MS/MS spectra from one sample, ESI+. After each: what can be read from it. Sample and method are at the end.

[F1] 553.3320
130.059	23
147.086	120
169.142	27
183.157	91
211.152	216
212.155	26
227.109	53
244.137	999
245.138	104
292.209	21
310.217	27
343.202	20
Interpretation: Best ion formula, uncertain: C26H45N6O7+. (p = 0.54). Eluted at 159 s.
Ranked candidates for C26H44N6O7 [M+H]+: 22% CC(C)CC(N)C(=O)N1CCCC1C(=O)NC(C(=O)N1CCCC1C(=O)NC(CCC(N)=O)C(=O)O)C(C)C | 78% something else
Fragment ions: 244.137: C15H18NO2+

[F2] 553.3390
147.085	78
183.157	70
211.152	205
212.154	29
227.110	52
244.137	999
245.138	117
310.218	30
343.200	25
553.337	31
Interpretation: Best ion formula, uncertain: C26H45N6O7+. (p = 0.54). Eluted at 161 s.
Ranked candidates for C26H44N6O7 [M+H]+: 22% CC(C)CC(N)C(=O)N1CCCC1C(=O)NC(C(=O)N1CCCC1C(=O)NC(CCC(N)=O)C(=O)O)C(C)C | 78% something else
Fragment ions: 553.337: precursor | 244.137: C15H18NO2+

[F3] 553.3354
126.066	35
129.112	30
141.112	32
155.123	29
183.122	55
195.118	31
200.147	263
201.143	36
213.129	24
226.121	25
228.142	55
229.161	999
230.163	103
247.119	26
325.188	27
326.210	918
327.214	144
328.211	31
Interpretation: Tentatively CCC(C)C(NC(=O)C(N)CC(N)=O)C(=O)N1CCCC1C(=O)N1CCCC1C(=O)NC(CC(C)C)C(=O)O or a related isomer (C26H44N6O7, [M+H]+). (p = 0.51). Eluted at 196 s.
Ranked candidates for C26H44N6O7 [M+H]+: 9% CCC(C)C(NC(=O)C(N)CC(N)=O)C(=O)N1CCCC1C(=O)N1CCCC1C(=O)NC(CC(C)C)C(=O)O | 6% CCC(C)C(NC(=O)C1CCCN1C(=O)C1CCCN1C(=O)C(NC(=O)C(N)CC(N)=O)C(C)CC)C(=O)O (in silico) | 5% CC(C)CC(NC(=O)C1CCCN1C(=O)C1CCCN1C(=O)C(NC(=O)C(N)CCC(N)=O)C(C)C)C(=O)O (in silico) | 80% something else
Fragment ions: 229.161: C16H21O+ | 228.142: C15H18NO+

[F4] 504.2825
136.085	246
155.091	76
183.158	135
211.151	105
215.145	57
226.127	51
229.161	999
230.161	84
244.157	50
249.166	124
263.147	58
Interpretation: Best ion formula, uncertain: C25H38N5O6+. A better scan would help confirm this. (p = 0.89). Eluted at 198 s.
Fragment ions: 249.166: C19H21+ | 230.161: C9H20N5O2+ | 229.161: C16H21O+ | 226.127: C15H16NO+ | 215.145: C15H19O+ | 211.151: C16H19+

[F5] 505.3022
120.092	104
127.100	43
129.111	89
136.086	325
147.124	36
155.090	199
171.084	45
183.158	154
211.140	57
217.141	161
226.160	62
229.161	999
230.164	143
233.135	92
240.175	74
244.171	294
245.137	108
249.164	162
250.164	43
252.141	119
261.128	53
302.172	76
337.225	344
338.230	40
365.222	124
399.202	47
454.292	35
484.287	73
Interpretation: Tentatively CCC(C)C(NC(=O)C1CCCN1C(=O)C(NC(=O)C(N)Cc1ccc(O)cc1)C(C)CC)C(=O)O or a related isomer (C26H40N4O6, [M+H]+). A better scan would help confirm this. (p = 0.52). Eluted at 205 s.
Ranked candidates for C26H40N4O6 [M+H]+: 31% CCC(C)C(NC(=O)C1CCCN1C(=O)C(NC(=O)C(N)Cc1ccc(O)cc1)C(C)CC)C(=O)O | 3% CCC(C)C(NC(=O)C1CCCN1C(=O)C(CC(C)C)NC(=O)C(N)Cc1ccc(O)cc1)C(=O)O (in silico) | 66% something else
Fragment ions: 337.225: C17H29N4O3+ | 302.172: C13H24N3O5+ | 261.128: C19H17O+ | 252.141: C17H18NO+ | 250.164: C11H24NO5+ | 249.164: C19H21+ | 245.137: C12H21O5+ | 244.171: C16H22NO+ | 240.175: C17H22N+ | 233.135: C18H17+ | 229.161: C16H21O+ | 226.160: C16H20N+ | 211.140: C6H19N4O4+ | 127.100: C5H11N4+

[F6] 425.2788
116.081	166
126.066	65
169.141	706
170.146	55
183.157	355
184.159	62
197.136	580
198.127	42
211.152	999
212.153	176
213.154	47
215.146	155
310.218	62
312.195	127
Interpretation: Composition C21H37N4O5+; not identified further. A better scan would help confirm this. Some main peaks are unassigned, so the spectrum may be mixed. Eluted at 182 s.

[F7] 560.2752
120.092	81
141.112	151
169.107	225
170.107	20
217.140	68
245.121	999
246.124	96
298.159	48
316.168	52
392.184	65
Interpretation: Tentatively CC(N)C(=O)N1CCCC1C(=O)NC(Cc1ccccc1)C(=O)N1CCCC1C(=O)NC(CCC(=O)O)C(=O)O or a related isomer (C27H37N5O8, [M+H]+). A better scan would help confirm this. (p = 0.70). Eluted at 169 s.
Ranked candidates for C27H37N5O8 [M+H]+: 70% CC(N)C(=O)N1CCCC1C(=O)NC(Cc1ccccc1)C(=O)N1CCCC1C(=O)NC(CCC(=O)O)C(=O)O | 30% something else
Fragment ions: 245.121: C15H17O3+

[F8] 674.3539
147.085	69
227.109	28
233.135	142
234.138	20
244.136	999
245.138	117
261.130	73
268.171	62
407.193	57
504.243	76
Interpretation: C32H48N7O9+; most likely C32H47N7O9 as [M+H]+. No structure assigned. A better scan would help confirm this. (p = 0.80). Eluted at 156 s.
Ranked candidates for C32H47N7O9 [M+H]+: 33% CC(N)C(=O)NC(C(=O)N1CCCC1C(=O)NC(Cc1ccc(O)cc1)C(=O)N1CCCC1C(=O)NC(CCC(N)=O)C(=O)O)C(C)C | 67% something else

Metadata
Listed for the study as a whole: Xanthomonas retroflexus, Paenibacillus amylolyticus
Instrument: microTOF LC
Study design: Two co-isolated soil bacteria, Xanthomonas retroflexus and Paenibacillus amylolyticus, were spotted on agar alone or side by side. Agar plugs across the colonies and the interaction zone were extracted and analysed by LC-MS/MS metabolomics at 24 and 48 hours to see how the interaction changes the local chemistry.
Time: 24 h
Extract: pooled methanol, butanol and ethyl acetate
Medium: 50% tryptic soy agar
Study: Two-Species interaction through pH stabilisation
Keywords: Metabolomics, Bacteria
Accession: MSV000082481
